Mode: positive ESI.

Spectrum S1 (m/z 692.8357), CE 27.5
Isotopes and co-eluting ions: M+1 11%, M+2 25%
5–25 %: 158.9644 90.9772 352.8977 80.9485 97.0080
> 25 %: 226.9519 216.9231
Reads as inorganic or metal-containing ion. Observed at 12.4 min.

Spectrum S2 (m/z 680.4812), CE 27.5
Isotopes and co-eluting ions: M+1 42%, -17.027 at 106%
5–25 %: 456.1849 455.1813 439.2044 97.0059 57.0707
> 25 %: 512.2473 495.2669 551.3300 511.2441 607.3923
Tentative composition C42H67NO4P+. Much of the strong signal is not assigned to this ion. Observed at 12.3 min.

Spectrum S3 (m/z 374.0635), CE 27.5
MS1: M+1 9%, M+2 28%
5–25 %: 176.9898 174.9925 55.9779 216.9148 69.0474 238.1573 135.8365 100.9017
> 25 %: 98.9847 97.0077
Tentative formulas, best first: C14H17NO9P+, score 0.39. Observed at 12.3 min.

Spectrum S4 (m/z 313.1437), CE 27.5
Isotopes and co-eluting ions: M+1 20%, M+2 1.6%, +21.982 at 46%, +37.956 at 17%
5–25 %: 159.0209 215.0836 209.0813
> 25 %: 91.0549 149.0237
[M+H]+ of C19H20O4; probably Benzyl butyl phthalate, CCCCOC(=O)c1ccccc1C(=O)OCc1ccccc1 or a near isomer. Class: Benzene and substituted derivatives. Observed at 12.4 min.
Chance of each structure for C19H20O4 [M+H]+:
- Benzyl butyl phthalate, CCCCOC(=O)c1ccccc1C(=O)OCc1ccccc1 0.83
- something else 0.17
Fragment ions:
- 209.0813 C11H13O4+
- 149.0237 C8H5O3+
- 91.0549 C7H7+

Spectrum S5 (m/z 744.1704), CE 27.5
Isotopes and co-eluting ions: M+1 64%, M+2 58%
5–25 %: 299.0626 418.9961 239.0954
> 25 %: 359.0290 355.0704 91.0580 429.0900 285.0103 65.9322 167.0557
Reads as siloxane background ion. Observed at 12.3 min.

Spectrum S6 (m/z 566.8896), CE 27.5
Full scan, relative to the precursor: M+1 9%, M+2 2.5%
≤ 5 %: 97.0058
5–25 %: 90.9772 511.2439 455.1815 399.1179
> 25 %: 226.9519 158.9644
Likely salt cluster ion: C8H8O16Na9+. Observed at 12.3 min.

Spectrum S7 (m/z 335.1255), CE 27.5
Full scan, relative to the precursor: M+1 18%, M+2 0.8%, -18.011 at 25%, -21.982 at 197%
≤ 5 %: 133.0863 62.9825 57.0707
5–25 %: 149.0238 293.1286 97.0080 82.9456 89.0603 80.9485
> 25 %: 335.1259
The ion is C19H20NaO4+. This ion alone may not settle the call. Observed at 12.2 min.

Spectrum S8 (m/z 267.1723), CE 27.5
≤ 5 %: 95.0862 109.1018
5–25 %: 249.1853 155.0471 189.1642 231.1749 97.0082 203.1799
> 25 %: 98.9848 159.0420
[M+H]+ of C12H27O4P; probably Tributyl phosphate, CCCCOP(=O)(OCCCC)OCCCC or a near isomer. Class: Organic phosphoric acids and derivatives. The spectrum may be mixed. Observed at 12.4 min.
Chance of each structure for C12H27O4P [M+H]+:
- Tributyl phosphate, CCCCOP(=O)(OCCCC)OCCCC 0.38
- Triisobutyl phosphate, CC(C)COP(=O)(OCC(C)C)OCC(C)C 0.04
- something else 0.58
Fragment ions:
- 155.0471 C4H12O4P+
- 109.1018 C8H13+
- 98.9848 H4O4P+
- 95.0862 C7H11+

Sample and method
Mass spectrometer: Thermo Q Exactive Orbitrap
Sample: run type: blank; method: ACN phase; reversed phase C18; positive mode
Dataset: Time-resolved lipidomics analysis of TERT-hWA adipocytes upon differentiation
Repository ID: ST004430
